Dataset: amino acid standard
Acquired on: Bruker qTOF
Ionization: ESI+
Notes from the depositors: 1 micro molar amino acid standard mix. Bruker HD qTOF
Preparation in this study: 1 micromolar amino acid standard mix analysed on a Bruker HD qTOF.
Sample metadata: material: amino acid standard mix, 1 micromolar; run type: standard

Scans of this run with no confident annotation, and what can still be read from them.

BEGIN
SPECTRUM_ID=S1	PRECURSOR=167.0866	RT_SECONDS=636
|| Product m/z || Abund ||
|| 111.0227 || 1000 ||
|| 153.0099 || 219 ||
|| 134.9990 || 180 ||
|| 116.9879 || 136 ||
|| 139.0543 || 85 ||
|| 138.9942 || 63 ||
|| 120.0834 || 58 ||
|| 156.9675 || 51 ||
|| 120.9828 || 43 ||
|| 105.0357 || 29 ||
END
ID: Likely calcium adduct ion: CaC7H15N2+. (p = 0.69)

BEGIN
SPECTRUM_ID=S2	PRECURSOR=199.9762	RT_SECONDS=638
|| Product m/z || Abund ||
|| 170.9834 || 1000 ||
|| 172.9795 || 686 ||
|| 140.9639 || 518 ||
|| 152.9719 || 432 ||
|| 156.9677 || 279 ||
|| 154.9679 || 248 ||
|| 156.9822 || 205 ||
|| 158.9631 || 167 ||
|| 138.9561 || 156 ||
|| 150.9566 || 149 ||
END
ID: Likely inorganic or metal-containing ion. (p = 0.80)

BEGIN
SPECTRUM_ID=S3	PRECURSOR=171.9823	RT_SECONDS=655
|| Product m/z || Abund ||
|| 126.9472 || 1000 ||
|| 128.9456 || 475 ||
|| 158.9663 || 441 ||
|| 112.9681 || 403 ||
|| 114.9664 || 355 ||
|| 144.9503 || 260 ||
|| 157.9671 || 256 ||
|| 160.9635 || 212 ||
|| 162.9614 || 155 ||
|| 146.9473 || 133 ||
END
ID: Likely inorganic or metal-containing ion. (p = 0.80)

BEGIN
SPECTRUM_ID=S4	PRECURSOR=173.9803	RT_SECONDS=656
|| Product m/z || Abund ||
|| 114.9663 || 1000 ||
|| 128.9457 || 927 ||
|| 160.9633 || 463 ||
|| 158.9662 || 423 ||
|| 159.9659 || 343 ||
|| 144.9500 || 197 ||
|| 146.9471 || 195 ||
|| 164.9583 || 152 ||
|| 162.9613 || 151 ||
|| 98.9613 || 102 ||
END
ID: Likely inorganic or metal-containing ion. (p = 0.80)

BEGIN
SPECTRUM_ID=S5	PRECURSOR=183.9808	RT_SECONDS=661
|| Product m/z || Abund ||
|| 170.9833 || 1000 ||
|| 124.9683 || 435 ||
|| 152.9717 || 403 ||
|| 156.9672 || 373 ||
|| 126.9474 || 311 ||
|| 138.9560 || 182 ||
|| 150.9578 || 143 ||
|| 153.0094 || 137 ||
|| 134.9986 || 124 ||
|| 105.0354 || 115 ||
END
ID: Likely inorganic or metal-containing ion. (p = 0.80)

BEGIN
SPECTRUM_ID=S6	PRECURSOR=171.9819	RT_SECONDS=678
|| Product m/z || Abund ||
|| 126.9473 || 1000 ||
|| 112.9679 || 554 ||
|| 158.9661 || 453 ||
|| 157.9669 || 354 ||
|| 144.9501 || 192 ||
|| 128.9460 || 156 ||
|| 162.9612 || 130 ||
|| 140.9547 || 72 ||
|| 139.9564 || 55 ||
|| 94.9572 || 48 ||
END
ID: Likely inorganic or metal-containing ion. (p = 0.80)

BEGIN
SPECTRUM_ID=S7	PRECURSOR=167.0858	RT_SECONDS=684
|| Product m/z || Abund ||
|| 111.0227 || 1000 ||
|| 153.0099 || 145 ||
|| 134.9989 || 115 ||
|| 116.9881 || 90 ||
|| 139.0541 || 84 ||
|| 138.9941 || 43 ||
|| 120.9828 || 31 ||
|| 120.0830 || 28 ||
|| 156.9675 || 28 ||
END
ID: Likely calcium adduct ion: CaC7H15N2+. (p = 0.69)

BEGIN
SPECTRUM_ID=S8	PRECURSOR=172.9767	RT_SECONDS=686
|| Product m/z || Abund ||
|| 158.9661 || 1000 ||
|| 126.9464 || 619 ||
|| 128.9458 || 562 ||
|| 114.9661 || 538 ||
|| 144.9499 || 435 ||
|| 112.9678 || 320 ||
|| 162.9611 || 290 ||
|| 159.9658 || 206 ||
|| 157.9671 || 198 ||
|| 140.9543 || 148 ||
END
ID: Likely inorganic or metal-containing ion. (p = 0.80)
